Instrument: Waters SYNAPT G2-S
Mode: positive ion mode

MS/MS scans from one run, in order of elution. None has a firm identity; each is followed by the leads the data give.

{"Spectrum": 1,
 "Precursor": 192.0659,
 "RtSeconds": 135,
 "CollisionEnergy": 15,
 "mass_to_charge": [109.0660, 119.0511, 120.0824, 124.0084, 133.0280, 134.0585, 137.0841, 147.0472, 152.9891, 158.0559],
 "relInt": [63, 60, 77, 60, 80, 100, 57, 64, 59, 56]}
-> Ion formula probably C10H10NO3+. Much of the strong signal is not assigned to this ion.

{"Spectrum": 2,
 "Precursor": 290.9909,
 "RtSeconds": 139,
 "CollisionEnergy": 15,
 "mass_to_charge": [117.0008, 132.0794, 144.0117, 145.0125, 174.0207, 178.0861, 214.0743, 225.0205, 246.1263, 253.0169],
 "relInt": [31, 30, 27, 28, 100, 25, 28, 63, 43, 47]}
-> No confident formula. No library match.

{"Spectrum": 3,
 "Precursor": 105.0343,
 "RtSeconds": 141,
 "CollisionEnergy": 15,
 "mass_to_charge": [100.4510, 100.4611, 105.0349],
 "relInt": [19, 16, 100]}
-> Ion formula probably C7H5O+. Possibly formed in the source.

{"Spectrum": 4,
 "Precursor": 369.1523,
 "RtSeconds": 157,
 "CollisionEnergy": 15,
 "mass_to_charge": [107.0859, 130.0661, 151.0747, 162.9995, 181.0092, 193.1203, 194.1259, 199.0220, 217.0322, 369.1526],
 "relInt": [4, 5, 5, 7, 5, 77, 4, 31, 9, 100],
 "assignment": ["C8H11+", "", "C9H11O2+", "C6H4NaO4+", "", "C10H18NaO2+ (C6H8O6 lost)", "", "C6H8NaO6+ (C10H18O2 lost)", "C6H10NaO7+ (C10H16O lost)", "precursor"]}
-> C16H26NaO8+; most likely C16H26O8 as [M+Na]+. No structure assigned.

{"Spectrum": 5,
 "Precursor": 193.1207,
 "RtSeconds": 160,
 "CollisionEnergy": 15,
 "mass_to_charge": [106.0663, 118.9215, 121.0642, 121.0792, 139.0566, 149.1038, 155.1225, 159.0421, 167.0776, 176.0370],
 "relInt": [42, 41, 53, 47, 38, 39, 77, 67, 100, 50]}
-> Ion formula probably C12H17O2+. This spectrum alone may not be enough to confirm it. Much of the strong signal is not assigned to this ion. The spectrum may be mixed.

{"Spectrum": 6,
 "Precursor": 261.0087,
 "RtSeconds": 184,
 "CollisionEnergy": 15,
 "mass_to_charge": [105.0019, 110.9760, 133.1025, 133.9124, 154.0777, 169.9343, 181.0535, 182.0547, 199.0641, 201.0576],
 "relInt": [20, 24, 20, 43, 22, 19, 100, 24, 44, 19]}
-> Mass differences fit SO3 to 181.0535. No confident formula. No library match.

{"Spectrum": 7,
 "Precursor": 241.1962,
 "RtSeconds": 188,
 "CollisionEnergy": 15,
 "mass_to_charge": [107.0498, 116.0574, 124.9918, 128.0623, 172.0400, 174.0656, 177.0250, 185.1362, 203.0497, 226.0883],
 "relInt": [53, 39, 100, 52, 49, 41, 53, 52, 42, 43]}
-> Composition C18H25+; not identified further. Possibly formed in the source. Much of the strong signal is not assigned to this ion.

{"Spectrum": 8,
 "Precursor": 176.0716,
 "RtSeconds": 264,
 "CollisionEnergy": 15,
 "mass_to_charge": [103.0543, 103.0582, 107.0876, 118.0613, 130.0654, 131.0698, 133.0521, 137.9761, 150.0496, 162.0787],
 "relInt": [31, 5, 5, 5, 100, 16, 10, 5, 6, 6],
 "assignment": ["C8H7+ (C2H3NO2 lost)", "", "", "", "C9H8N+ (CH2O2 lost)", "", "", "", "", ""]}
-> [M+H]+ of C10H9NO2; best candidate, uncertain: Indole-3-acetic acid, O=C(O)Cc1c[nH]c2ccccc12. Class: Indoles and derivatives. A better scan would help confirm this.
Candidates for C10H9NO2 [M+H]+, with the chance of each: 0.66 Indole-3-acetic acid, O=C(O)Cc1c[nH]c2ccccc12; 0.34 none of these

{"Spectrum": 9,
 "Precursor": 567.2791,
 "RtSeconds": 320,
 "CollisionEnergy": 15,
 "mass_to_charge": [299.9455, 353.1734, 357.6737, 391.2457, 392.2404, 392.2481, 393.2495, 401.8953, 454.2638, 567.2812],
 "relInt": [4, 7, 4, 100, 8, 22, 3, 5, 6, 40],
 "assignment": ["", "", "", "C21H36NaO5+ (C6H8O6 lost)", "", "", "", "", "", "precursor"]}
-> C27H44NaO11+; most likely C27H44O11 as [M+Na]+. No structure assigned. A better scan would help confirm this.

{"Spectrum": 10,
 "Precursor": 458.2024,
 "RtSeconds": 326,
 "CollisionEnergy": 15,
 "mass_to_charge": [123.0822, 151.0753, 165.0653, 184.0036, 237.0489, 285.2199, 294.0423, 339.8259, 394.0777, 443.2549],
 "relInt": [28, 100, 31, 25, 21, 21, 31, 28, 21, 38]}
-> Composition C21H32NO10+; not identified further. A better scan would help confirm this. Much of the strong signal is not assigned to this ion.

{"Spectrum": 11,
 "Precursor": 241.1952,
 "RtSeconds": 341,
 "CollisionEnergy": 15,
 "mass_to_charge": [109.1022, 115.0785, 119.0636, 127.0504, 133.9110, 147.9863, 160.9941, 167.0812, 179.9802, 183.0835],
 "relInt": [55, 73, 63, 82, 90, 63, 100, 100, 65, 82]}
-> Composition C18H25+; not identified further. Possibly formed in the source. Much of the strong signal is not assigned to this ion. The spectrum may be mixed.

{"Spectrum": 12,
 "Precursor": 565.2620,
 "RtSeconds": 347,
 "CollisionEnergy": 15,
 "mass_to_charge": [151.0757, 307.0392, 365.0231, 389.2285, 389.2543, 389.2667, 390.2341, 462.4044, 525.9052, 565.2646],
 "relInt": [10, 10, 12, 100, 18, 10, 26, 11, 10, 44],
 "assignment": ["C9H11O2+", "", "", "C21H34NaO5+ (C6H8O6 lost)", "", "", "", "", "", "precursor"]}
-> Ion formula probably C27H42NaO11+.

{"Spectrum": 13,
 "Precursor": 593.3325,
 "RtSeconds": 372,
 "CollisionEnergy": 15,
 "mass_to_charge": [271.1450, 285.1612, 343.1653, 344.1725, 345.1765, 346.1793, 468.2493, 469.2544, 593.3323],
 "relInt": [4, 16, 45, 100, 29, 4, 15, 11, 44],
 "assignment": ["C16H19N2O2+", "C17H21N2O2+", "C19H23N2O4+", "", "", "", "C26H34N3O5+ (C7H11NO lost)", "", "precursor"]}
-> C33H45N4O6+; most likely C33H44N4O6 as [M+H]+. No structure assigned. Class: Tetrapyrroles and derivatives.
Candidates for C33H44N4O6 [M+H]+, with the chance of each: 0.16 CCC1=C(C)C(Cc2[nH]c(C=C3N=C(CC4NC(=O)C(C)C4CC)C(C)=C3CCC(=O)O)c(CCC(=O)O)c2C)NC1=O (in silico); 0.84 none of these

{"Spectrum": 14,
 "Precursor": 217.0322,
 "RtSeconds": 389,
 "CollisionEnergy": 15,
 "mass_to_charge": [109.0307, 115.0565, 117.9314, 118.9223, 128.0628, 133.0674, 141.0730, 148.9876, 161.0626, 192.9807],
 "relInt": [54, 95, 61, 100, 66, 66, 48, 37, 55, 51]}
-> No confident formula. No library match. The spectrum may be mixed.

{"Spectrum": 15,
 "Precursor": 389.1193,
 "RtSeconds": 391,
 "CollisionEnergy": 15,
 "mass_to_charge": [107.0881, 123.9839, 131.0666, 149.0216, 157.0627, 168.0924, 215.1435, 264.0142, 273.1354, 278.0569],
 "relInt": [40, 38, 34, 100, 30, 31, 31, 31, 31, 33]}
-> Ion formula probably C20H21O8+. A better scan would help confirm this. Much of the strong signal is not assigned to this ion. The spectrum may be mixed.

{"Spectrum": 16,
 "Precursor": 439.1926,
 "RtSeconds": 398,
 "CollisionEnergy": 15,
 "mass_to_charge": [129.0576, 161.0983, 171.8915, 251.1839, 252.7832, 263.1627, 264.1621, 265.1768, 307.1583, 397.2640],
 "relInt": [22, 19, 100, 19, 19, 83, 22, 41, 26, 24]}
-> Mass differences fit C6H8O6 to 263.1627. No confident formula. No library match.

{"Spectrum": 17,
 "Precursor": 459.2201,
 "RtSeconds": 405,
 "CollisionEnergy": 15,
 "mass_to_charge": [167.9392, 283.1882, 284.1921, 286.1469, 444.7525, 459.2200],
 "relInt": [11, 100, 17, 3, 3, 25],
 "assignment": ["", "C14H28NaO4+ (C6H8O6 lost)", "", "", "", "precursor"]}
-> C20H36NaO10+; most likely C20H36O10 as [M+Na]+. No structure assigned. A better scan would help confirm this.

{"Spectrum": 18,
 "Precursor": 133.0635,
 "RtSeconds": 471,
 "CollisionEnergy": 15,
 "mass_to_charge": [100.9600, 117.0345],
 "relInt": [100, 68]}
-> Ion formula probably C9H9O+. Possibly formed in the source. Much of the strong signal is not assigned to this ion. The spectrum may be mixed.

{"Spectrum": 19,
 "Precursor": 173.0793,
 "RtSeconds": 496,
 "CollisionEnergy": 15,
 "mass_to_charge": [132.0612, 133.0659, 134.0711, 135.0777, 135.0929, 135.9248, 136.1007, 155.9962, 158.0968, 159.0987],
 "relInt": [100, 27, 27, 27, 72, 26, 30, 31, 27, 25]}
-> No confident formula. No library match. The spectrum may be mixed.

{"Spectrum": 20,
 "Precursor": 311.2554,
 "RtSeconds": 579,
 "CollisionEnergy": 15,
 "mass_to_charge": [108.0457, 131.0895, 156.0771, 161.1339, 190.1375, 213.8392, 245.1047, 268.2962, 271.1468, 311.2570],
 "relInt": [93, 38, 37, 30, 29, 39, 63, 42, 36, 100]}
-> Small ions: 108.0457 C6H6NO+. No confident formula. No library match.

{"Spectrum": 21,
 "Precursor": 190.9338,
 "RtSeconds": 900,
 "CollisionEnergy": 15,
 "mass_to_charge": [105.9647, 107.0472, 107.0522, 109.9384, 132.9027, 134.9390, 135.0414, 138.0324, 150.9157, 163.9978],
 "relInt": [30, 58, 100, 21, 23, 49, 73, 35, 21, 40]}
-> Reads as inorganic or metal-containing ion. A better scan would help confirm this.
